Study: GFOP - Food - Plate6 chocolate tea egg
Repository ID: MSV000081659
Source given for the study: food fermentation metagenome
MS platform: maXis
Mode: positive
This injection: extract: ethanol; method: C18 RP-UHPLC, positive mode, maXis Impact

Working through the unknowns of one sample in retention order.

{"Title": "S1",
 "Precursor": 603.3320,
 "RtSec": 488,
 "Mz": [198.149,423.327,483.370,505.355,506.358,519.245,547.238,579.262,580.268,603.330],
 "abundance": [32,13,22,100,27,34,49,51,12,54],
 "label": ["","","C26H52NaO6+","C28H50NaO6+ (loss of H3PO4)","","","","","","C28H53NaO10P+ (precursor)"]}
-> Tentatively the lipid PA 25:1;O2 (C28H53O10P, [M+Na]+). A better scan would help confirm this. Estimated probability 0.59.

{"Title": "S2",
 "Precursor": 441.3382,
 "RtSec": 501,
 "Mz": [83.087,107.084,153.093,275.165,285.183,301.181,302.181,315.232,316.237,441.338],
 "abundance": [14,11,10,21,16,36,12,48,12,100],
 "label": ["C6H11+","C8H11+","","C17H23O3+","C19H25O2+","C19H25O3+","","C21H31O2+","","C29H45O3+ (precursor)"]}
-> Ion formula probably C29H45O3+. Estimated probability 0.85.

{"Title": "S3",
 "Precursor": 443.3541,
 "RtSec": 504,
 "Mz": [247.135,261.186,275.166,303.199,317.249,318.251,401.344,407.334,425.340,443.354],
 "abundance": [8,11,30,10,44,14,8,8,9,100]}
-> Mass differences fit H2O to 425.340, 2 H2O to 407.334, C2H2O to 401.344. Candidate ion formulas, none certain: C29H47O3+, score 0.84. Under C29H47O3+: assigned ions: 425.340 C29H45O2+, 407.334 C29H43O+, 401.344 C27H45O2+, 317.249 C21H33O2+, 275.166 C17H23O3+, 261.186 C17H25O2+, 247.135 C15H19O3+.

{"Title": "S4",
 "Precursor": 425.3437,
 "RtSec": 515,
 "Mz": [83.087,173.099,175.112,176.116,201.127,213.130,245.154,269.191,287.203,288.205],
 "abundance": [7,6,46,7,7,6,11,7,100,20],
 "label": ["C6H11+","","C12H15O+","","C14H17O+","","C16H21O2+","C19H25O+","C19H27O2+",""]}
-> Likely formula C29H44O2 ([M+H]+, ion C29H45O2+). Estimated probability 0.83.
Possible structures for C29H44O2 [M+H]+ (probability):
- CCC(C=CC(C)C1CCC2C3=C(CCC21C)C1(C)CCC(O)CC1=CC3=O)C(C)C, p=25%
- something else, p=75%

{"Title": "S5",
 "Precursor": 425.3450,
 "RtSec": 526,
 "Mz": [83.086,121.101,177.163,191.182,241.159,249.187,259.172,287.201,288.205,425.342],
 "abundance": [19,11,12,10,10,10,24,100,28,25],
 "label": ["C6H11+","C9H13+","C13H21+","","C17H21O+","C16H25O2+","C17H23O2+","C19H27O2+","","C29H45O2+ (precursor)"]}
-> Likely formula C29H44O2 ([M+H]+, ion C29H45O2+). A better scan would help confirm this. Estimated probability 0.70.
Possible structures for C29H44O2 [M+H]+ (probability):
- CCC(C=CC(C)C1CCC2C3=C(CCC21C)C1(C)CCC(O)CC1=CC3=O)C(C)C, p=18%
- something else, p=82%

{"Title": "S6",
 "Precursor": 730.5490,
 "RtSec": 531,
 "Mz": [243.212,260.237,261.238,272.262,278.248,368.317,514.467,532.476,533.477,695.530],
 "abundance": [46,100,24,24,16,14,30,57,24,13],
 "label": ["C18H27+","C18H30N+","","","C18H32NO+","C22H42NO3+","","C34H62NO3+","",""]}
-> Likely the lipid HexCer 34:2;O4 (C40H75NO10, [M+H]+). A better scan would help confirm this. Estimated probability 0.77.

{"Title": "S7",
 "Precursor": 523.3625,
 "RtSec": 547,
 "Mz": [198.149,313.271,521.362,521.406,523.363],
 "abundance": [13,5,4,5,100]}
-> Ion formula probably C28H52NaO7+. A better scan would help confirm this.

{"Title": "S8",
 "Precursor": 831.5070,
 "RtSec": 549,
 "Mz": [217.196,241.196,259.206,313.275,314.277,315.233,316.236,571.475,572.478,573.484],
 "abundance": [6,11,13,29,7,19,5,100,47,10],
 "label": ["C16H25+","C18H25+","C18H27O+","C19H37O3+","","C21H31O2+","","C37H63O4+","",""]}
-> Tentatively the lipid PI 34:4 (C43H75O13P, [M+H]+). Estimated probability 0.50.

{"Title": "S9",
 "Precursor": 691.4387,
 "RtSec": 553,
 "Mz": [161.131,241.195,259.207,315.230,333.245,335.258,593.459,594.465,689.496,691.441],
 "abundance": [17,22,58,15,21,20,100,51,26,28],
 "label": ["C12H17+","C18H25+","C18H27O+","C21H31O2+","C21H33O3+","C21H35O3+","C39H61O4+ (loss of H3PO4)","","",""]}
-> Likely formula C39H63O8P ([M+H]+, ion C39H64O8P+). Estimated probability 0.86.

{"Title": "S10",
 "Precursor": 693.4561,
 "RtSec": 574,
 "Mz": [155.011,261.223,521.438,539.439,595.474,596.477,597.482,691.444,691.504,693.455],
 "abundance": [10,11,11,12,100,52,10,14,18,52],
 "label": ["","C18H29O+","","","C39H63O4+ (loss of H3PO4)","","","","","C39H66O8P+ (precursor)"]}
-> Likely formula C39H65O8P ([M+H]+, ion C39H66O8P+). Estimated probability 0.72.

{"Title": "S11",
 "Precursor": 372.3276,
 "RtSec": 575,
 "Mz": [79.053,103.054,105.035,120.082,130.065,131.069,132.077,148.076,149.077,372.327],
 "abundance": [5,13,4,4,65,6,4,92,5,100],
 "label": ["C6H7+","C8H7+","","C8H10N+","C9H8N+","","","C9H10NO+","","C25H42NO+ (precursor)"]}
-> Likely formula C25H41NO ([M+H]+, ion C25H42NO+). Estimated probability 0.82.
Possible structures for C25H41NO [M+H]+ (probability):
- N-hexadecyl-3-phenylprop-2-enamide, CCCCCCCCCCCCCCCCNC(=O)C=Cc1ccccc1, p=21%
- CCCCCCCCCCCCCCCC[N+]([O-])=CC=Cc1ccccc1 (in silico), p=15%
- something else, p=64%

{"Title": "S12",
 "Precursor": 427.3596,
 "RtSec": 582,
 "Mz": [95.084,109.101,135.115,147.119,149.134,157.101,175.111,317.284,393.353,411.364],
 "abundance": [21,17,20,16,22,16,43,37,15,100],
 "label": ["C7H11+","C8H13+","C10H15+","","C11H17+","C12H13+","C12H15O+","C22H37O+","",""]}
-> Ion formula probably C29H47O2+. Estimated probability 0.63.

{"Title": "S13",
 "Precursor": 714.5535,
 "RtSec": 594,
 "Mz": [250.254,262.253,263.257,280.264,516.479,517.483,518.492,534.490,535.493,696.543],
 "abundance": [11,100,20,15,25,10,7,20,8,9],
 "label": ["C17H32N+","C18H32N+","","C18H34NO+","C34H62NO2+","","C34H64NO2+","C34H64NO3+","","C40H74NO8+ (loss of H2O)"]}
-> Tentatively the lipid HexCer 34:2;O3 (C40H75NO9, [M+H]+). Estimated probability 0.53.

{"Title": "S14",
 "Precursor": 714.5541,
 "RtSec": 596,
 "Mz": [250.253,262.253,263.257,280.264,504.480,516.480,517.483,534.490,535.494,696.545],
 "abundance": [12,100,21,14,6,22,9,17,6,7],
 "label": ["C17H32N+","C18H32N+","","C18H34NO+","C33H62NO2+","C34H62NO2+","","C34H64NO3+","","C40H74NO8+ (loss of H2O)"]}
-> Tentatively the lipid HexCer 34:2;O3 (C40H75NO9, [M+H]+). Estimated probability 0.53.

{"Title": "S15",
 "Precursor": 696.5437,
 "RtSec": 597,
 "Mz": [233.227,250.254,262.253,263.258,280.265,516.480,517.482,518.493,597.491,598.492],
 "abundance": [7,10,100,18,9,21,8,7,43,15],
 "label": ["C17H29+","C17H32N+","C18H32N+","","C18H34NO+","C34H62NO2+","","C34H64NO2+","C39H65O4+ (loss of CH9NO4)",""]}
-> Tentatively the lipid HexCer 34:3;O2 (C40H73NO8, [M+H]+). Estimated probability 0.64.

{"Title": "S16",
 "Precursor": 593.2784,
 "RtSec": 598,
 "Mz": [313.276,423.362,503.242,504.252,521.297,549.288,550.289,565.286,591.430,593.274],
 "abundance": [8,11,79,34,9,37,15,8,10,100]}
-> Mass differences fit CO to 565.286, CO2 to 549.288.

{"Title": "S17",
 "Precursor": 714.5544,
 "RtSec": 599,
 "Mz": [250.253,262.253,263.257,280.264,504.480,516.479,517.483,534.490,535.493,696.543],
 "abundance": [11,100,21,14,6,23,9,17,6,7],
 "label": ["C17H32N+","C18H32N+","","C18H34NO+","C33H62NO2+","C34H62NO2+","","C34H64NO3+","","C40H74NO8+ (loss of H2O)"]}
-> Tentatively the lipid HexCer 34:2;O3 (C40H75NO9, [M+H]+). Estimated probability 0.53.

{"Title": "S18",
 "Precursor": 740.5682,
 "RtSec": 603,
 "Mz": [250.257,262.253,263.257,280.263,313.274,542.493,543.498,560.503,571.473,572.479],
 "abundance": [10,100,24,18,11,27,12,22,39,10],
 "label": ["","C18H32N+","","C18H34NO+","C19H37O3+","C36H64NO2+","","C36H66NO3+","",""]}
-> Likely formula C42H77NO9 ([M+H]+, ion C42H78NO9+). Estimated probability 0.94.

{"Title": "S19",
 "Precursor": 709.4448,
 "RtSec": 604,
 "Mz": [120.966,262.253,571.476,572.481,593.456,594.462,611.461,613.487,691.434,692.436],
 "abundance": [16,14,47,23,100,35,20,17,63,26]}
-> Ion formula probably C37H67NaO9P+.

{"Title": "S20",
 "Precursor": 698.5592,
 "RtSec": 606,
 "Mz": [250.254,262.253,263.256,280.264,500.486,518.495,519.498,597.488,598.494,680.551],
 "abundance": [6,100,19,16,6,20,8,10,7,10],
 "label": ["C17H32N+","C18H32N+","","C18H34NO+","C34H62NO+","C34H64NO2+","","C39H65O4+","","C40H74NO7+ (loss of H2O)"]}
-> Likely formula C40H75NO8 ([M+H]+, ion C40H76NO8+). A better scan would help confirm this. Estimated probability 0.92.

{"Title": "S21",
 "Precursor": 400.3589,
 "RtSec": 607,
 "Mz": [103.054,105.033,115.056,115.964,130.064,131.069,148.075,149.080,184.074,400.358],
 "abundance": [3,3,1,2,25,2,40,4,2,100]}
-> Candidate ion formulas, none certain: C27H46NO+, score 0.80. Top candidate: [M+H]+ of C27H45NO. Under C27H46NO+: fragment formulas: 148.075 C9H10NO+, 130.064 C9H8N+, 105.033 C7H5O+, 103.054 C8H7+.

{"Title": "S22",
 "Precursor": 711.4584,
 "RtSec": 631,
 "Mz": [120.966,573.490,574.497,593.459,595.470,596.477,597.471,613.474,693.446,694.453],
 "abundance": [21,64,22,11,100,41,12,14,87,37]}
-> Mass differences fit H2O to 693.446, H3PO4 to 613.474.

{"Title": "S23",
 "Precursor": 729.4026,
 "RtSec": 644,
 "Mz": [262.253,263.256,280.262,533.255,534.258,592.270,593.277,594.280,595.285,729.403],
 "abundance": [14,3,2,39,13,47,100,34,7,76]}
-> Unknown.

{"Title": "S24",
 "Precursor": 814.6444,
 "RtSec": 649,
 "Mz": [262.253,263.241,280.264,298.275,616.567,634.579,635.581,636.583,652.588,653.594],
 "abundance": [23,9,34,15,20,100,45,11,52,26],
 "label": ["C18H32N+","","C18H34NO+","C18H36NO2+","C40H74NO3+","C40H76NO4+","","","C40H78NO5+",""]}
-> Tentatively the lipid HexCer 40:2;O4 (C46H87NO10, [M+H]+). Estimated probability 0.54.

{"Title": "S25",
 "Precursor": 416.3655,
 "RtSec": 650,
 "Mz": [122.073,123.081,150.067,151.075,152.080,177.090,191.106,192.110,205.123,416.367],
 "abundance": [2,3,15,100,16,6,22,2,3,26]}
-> Candidate ion formulas, none certain: C26H46N3O+, score 0.45.

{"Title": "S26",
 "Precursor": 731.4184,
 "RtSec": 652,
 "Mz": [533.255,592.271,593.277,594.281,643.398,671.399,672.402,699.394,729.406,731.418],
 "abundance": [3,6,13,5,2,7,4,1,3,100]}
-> Mass differences fit C2H4O2 to 671.399. Candidate ion formulas, none certain: C44H59O9+, score 0.15.

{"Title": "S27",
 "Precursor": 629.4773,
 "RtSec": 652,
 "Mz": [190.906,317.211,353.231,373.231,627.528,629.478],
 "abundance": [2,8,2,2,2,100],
 "label": ["","","","C21H34NaO4+","","C37H66NaO6+ (precursor)"]}
-> Ion formula probably C37H66NaO6+.

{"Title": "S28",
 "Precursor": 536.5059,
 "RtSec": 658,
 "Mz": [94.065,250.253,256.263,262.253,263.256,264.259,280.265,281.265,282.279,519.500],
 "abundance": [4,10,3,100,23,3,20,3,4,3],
 "label": ["","C17H32N+","","C18H32N+","","","C18H34NO+","","",""]}
-> Tentatively the lipid Cer 34:2;O2 (C34H65NO3, [M+H]+). Estimated probability 0.54.

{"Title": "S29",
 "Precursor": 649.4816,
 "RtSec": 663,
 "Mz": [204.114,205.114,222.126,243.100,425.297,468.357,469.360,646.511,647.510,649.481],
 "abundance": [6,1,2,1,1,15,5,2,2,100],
 "label": ["","","","","C26H42NaO3+","","","","","C40H66NaO5+ (precursor)"]}
-> Ion formula probably C40H66NaO5+. Estimated probability 0.66.

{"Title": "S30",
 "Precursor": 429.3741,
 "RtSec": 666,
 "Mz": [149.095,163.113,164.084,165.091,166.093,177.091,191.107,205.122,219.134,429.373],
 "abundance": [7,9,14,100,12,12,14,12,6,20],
 "label": ["C10H13O+","C11H15O+","","C10H13O2+","","C11H13O2+","C12H15O2+","C13H17O2+","","C29H49O2+ (precursor)"]}
-> Likely formula C29H48O2 ([M+H]+, ion C29H49O2+). Class: Prenol lipids. Estimated probability 0.74.
Possible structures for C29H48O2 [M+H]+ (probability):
- C=C(C)CCCC(C)CCCC(C)CCCC1(C)CCc2c(C)c(O)c(C)c(C)c2O1, p=30%
- C=C(C)C(CCC(C)CCCC(C)C)CCC1(C)CCc2c(C)c(O)c(C)c(C)c2O1, p=3%
- something else, p=67%

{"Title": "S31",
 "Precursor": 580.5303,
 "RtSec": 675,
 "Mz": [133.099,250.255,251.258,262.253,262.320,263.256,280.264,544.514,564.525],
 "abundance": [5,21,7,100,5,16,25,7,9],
 "label": ["C10H13+","C17H32N+","","C18H32N+","","","C18H34NO+","C36H66NO2+ (loss of 2 H2O)",""]}
-> Likely the lipid Cer 36:2;O3 (C36H69NO4, [M+H]+). Estimated probability 0.78.

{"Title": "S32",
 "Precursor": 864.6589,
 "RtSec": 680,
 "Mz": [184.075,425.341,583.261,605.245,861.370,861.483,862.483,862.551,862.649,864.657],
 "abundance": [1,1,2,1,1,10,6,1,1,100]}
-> Ion formula C48H91NNaO10+; adduct and structure open. This ion alone may not settle the call.

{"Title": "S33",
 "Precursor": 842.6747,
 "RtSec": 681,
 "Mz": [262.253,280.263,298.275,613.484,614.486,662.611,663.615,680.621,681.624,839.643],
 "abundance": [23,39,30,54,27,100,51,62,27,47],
 "label": ["C18H32N+","C18H34NO+","C18H36NO2+","","","C42H80NO4+","","C42H82NO5+","",""]}
-> Tentatively the lipid HexCer 42:2;O4 (C48H91NO10, [M+H]+). Estimated probability 0.61.

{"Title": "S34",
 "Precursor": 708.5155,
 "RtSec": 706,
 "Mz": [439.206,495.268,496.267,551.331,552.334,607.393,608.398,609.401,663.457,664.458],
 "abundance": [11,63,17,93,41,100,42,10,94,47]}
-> Mass differences fit C2H7N to 663.457. Candidate ion formulas, none certain: C37H75NO9P+, score 0.13.
